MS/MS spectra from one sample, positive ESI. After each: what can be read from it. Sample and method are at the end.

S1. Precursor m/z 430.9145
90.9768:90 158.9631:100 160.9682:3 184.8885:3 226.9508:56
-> Reads as salt cluster ion (C6H6O12Na7+). Confidence 0.84. Elutes at 12.1 min.

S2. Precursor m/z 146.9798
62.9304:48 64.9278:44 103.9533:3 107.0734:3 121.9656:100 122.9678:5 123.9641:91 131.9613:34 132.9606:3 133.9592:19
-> Reads as inorganic or metal-containing ion. Confidence 0.80. Elutes at 12.2 min.

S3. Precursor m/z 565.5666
281.2938:10[C18H37N2+] 282.2792:100[C18H36NO+] 283.2820:17 299.3052:22[C18H39N2O+] 309.3277:14 310.3101:99[C20H40NO+] 311.3145:19 327.3381:25 328.3404:5 565.5684:10[C36H73N2O2+ precursor]
-> [M+H]+ of C36H72N2O2; probably N-[2-(hexadecanoylamino)ethyl]octadecanamide, CCCCCCCCCCCCCCCCCC(=O)NCCNC(=O)CCCCCCCCCCCCCCC or a near isomer. Confidence 0.73. Elutes at 9.5 min.
Possible structures for C36H72N2O2 [M+H]+ (probability): N-[2-(hexadecanoylamino)ethyl]octadecanamide, CCCCCCCCCCCCCCCCCC(=O)NCCNC(=O)CCCCCCCCCCCCCCC 0.73; not listed 0.27

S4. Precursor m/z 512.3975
102.0914:9[C5H12NO+] 123.1160:18[C9H15+] 128.1070:5[C7H14NO+] 255.2319:40[C16H31O2+] 256.2345:6 272.2574:3 312.2898:100[C19H38NO2+] 313.2909:29 338.3076:9 512.3928:20[C29H54NO6+ precursor]
-> Ion formula probably C29H54NO6+. A better scan would help confirm this. Confidence 0.70. Elutes at 6.8 min.
Possible structures for C29H53NO6 [M+H]+ (probability): CCCCCCCCCCCCCC(=O)OCCN1C(C)(C)CC(OC(=O)CCC(=O)O)CC1(C)C (in silico) 0.11; not listed 0.89

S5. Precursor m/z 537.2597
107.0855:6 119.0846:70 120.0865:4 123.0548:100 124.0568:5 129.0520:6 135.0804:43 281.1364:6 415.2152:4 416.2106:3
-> By mass alone: 135.0804 C9H11O+, 119.0846 C9H11+, 107.0855 C8H11+. No formula scored well. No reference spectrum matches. Elutes at 5.8 min.

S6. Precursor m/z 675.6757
83.0863:6[C6H11+] 97.1018:7[C7H13+] 135.1180:7 149.1320:4[C11H17+] 226.2158:3 303.3074:9 321.3130:17[C22H41O+] 322.3200:7 338.3420:100[C22H44NO+] 339.3444:16
-> A weak lead: FA 22:1 amide, C22H43NO, [2M+H]+. Another ion of the same compound would help confirm this. Confidence 0.88. Elutes at 9.2 min.

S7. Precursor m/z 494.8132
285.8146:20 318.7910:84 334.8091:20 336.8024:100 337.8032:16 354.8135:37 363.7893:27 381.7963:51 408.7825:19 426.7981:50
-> Reads as inorganic or metal-containing ion. Confidence 0.80. Elutes at 10.8 min.

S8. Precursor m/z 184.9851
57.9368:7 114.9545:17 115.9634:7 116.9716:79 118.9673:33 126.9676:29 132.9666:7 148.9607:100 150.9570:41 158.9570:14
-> Reads as inorganic or metal-containing ion. Confidence 0.80. Elutes at 11.0 min.

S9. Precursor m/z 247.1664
83.0586:3 107.0594:8[C6H7N2+] 124.0864:100[C6H10N3+] 125.0901:7 148.0867:25[C8H10N3+] 149.0890:4 162.9926:5 164.9899:4 165.1131:12[C8H13N4+] 189.1143:5
-> Ion formula probably C12H19N6+. Confidence 0.74. Elutes at 12.1 min.

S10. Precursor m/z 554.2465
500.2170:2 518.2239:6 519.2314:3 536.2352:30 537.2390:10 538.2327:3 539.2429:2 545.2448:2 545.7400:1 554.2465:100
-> Mass differences fit H2O to 536.2352, 2 H2O to 518.2239. Ranked ion formulas (unconfirmed): C34H37NO4P+ 0.70; C23H40NO14+ 0.29. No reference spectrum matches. Elutes at 4.1 min.

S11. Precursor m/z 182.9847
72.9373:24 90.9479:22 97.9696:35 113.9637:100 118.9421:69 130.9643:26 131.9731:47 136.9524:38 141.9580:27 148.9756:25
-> Reads as inorganic or metal-containing ion. Confidence 0.80. Elutes at 12.4 min.

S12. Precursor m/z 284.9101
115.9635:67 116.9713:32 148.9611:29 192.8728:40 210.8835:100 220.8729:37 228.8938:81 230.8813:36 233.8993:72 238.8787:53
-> Reads as inorganic or metal-containing ion. Confidence 0.80. Elutes at 11.0 min.

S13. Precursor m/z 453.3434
100.1120:27[C6H14N+] 182.1538:15[C11H20NO+] 209.1664:33 210.1501:45 226.1883:11 326.2797:18[C18H36N3O2+] 336.2275:16[C18H30N3O3+] 435.3340:26[C24H43N4O3+] 436.3324:9 453.3441:100[C24H45N4O4+ precursor]
-> Composition C24H45N4O4+; not identified further. Confidence 1.00. Elutes at 3.4 min.

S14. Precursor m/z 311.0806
92.0497:7[C6H6N+ (piece *c1ccc(N)cc1)] 108.0440:40[C6H6NO+] 154.0623:10 155.0678:10 156.0114:32[C6H6NO2S+ (piece *S(=O)(=O)c1ccc(N)cc1)] 156.0764:100[C6H10N3O2+ (piece *Nc1cc(OC)nc(OC)n1)] 157.0775:6 173.0583:9 245.1030:10[C12H13N4O2+] 311.0792:19[C12H15N4O4S+ precursor]
-> [M+H]+ of C12H14N4O4S, probably Sulfadimethoxine, COc1cc(NS(=O)(=O)c2ccc(N)cc2)nc(OC)n1. Class: Benzene and substituted derivatives. Confidence 0.79. Elutes at 3.9 min.
Possible structures for C12H14N4O4S [M+H]+ (probability): Sulfadimethoxine, COc1cc(NS(=O)(=O)c2ccc(N)cc2)nc(OC)n1 0.79; sulphamoprine, COc1cc(OC)nc(NS(=O)(=O)c2ccc(N)cc2)n1 0.09; Sulfadoxine, COc1ncnc(NS(=O)(=O)c2ccc(N)cc2)c1OC 0.05; not listed 0.07

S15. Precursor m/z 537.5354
281.2934:13[C18H37N2+] 282.2790:100[C18H36NO+] 283.2830:24 299.3051:19[C18H39N2O+] 318.7905:7 336.8024:16 381.8017:17 408.7882:8 426.7968:13 471.7932:7
-> Tentatively N-[2-(hexadecanoylamino)ethyl]hexadecanamide, CCCCCCCCCCCCCCCC(=O)NCCNC(=O)CCCCCCCCCCCCCCC or a related isomer (C34H68N2O2, [M+H]+). Confidence 0.66. Elutes at 11.3 min.
Possible structures for C34H68N2O2 [M+H]+ (probability): N-[2-(hexadecanoylamino)ethyl]hexadecanamide, CCCCCCCCCCCCCCCC(=O)NCCNC(=O)CCCCCCCCCCCCCCC 0.66; not listed 0.34

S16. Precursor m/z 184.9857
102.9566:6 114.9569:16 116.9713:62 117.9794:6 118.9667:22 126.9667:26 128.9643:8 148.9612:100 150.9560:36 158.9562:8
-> Reads as inorganic or metal-containing ion. Confidence 0.80. Elutes at 11.5 min.

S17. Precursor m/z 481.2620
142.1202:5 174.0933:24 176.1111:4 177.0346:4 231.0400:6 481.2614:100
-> Ion formula probably C20H42NaO11+. Another ion of the same compound would help confirm this. Elutes at 3.1 min.

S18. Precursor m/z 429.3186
165.0904:55[C10H13O2+] 311.2929:5[C20H39O2+] 371.1887:5 429.3191:100[C24H45O6+ precursor]
-> Ion formula probably C24H45O6+. A better scan would help confirm this. Confidence 0.69. Elutes at 7.4 min.

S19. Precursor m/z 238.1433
109.0651:6[C7H9O+] 119.0872:12 135.1069:6 136.1117:25[C9H14N+] 148.0745:26[C9H10NO+] 149.0810:6 150.1278:8[C10H16N+] 178.1212:100[C11H16NO+] 179.1250:12 238.1415:12[C13H20NO3+ precursor]
-> Likely formula C13H19NO3 ([M+H]+, ion C13H20NO3+). A better scan would help confirm this. Confidence 0.81. Elutes at 4.9 min.

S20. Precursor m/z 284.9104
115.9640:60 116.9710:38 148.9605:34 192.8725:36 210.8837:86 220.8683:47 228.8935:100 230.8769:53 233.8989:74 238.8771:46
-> Reads as inorganic or metal-containing ion. Confidence 0.80. Elutes at 10.5 min.

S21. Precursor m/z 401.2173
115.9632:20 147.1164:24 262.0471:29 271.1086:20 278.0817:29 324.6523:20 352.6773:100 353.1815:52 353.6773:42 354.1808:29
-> Reads as metal adduct ion. Confidence 0.53. Elutes at 11.4 min.

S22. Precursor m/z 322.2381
123.0658:4 136.0747:8[C8H10NO+] 150.0947:3 179.1295:10[C11H17NO+•] 180.1383:4[C11H18NO+] 192.1360:6 262.2141:9 290.2107:56[C18H28NO2+] 291.2165:9 322.2372:100[C19H32NO3+ precursor]
-> Tentatively methyl 12-(5-hydroxy-6-methyl-2-pyridinyl)dodecanoate, COC(=O)CCCCCCCCCCCc1ccc(O)c(C)n1 or a related isomer (C19H31NO3, [M+H]+). Confidence 0.51. Elutes at 4.8 min.
Possible structures for C19H31NO3 [M+H]+ (probability): methyl 12-(5-hydroxy-6-methyl-2-pyridinyl)dodecanoate, COC(=O)CCCCCCCCCCCc1ccc(O)c(C)n1 0.27; not listed 0.73

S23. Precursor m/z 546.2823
98.9840:25[H4O4P+] 119.0845:20[C9H11+] 131.0831:17 173.0213:24[C3H10O6P+] 184.0733:100[C5H15NO4P+] 203.1790:25[C15H23+] 287.2374:17[C20H31O+] 361.2740:53[C23H37O3+] 362.2730:20 374.2664:13[C23H36NO3+]
-> Likely the lipid LPS 20:4 (C26H44NO9P, [M+H]+). A better scan would help confirm this. Confidence 0.84. Elutes at 6.2 min.

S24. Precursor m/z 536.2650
148.0035:100 335.2350:7 375.2281:5 393.2393:19 411.2515:75 412.2543:23 500.2439:15 518.2527:22[C26H41NNaO6S+] 519.2521:11 536.2639:37[C26H43NNaO7S+ precursor]
-> Tentatively CC(CCC(=O)NCCS(=O)(=O)O)C1CCC2C3C(O)CC4CC(O)CCC4(C)C3CC(=O)C12C or a related isomer (C26H43NO7S, [M+Na]+). Confidence 0.63. Elutes at 4.1 min.

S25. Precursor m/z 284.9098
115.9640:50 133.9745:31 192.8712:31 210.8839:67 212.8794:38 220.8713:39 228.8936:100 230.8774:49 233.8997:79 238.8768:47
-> Reads as inorganic or metal-containing ion. Confidence 0.80. Elutes at 11.5 min.

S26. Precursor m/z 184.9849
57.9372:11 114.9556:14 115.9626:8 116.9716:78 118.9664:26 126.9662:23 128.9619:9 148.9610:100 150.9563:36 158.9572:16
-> Reads as inorganic or metal-containing ion. Confidence 0.80. Elutes at 12.2 min.

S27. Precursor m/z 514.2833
126.0218:32[C2H8NO3S+] 227.1427:34[C16H19O+] 253.1553:16 317.2261:32[C24H29+] 335.2365:100[C24H31O+] 336.2416:25 353.2473:41[C24H33O2+] 460.2540:38 478.2609:28[C26H40NO5S+] 496.2732:14[C26H42NO6S+]
-> [M+H]+ of C26H43NO7S, probably 7-oxo-taurodeoxycholate, CC(CCC(=O)NCCS(=O)(=O)O)C1CCC2C3C(=O)CC4CC(O)CCC4(C)C3CC(O)C12C. Confidence 0.70. Elutes at 4.1 min.
Possible structures for C26H43NO7S [M+H]+ (probability): 7-oxo-taurodeoxycholate, CC(CCC(=O)NCCS(=O)(=O)O)C1CCC2C3C(=O)CC4CC(O)CCC4(C)C3CC(O)C12C 0.70; not listed 0.30

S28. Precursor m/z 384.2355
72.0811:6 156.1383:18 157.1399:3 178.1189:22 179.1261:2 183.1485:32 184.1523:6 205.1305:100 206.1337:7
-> By mass alone: 156.1383 C9H18NO+, 72.0811 C4H10N+. No formula scored well. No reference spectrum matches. Elutes at 3.7 min.

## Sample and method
Sample origin: Mus musculus
Instrument: impact
Study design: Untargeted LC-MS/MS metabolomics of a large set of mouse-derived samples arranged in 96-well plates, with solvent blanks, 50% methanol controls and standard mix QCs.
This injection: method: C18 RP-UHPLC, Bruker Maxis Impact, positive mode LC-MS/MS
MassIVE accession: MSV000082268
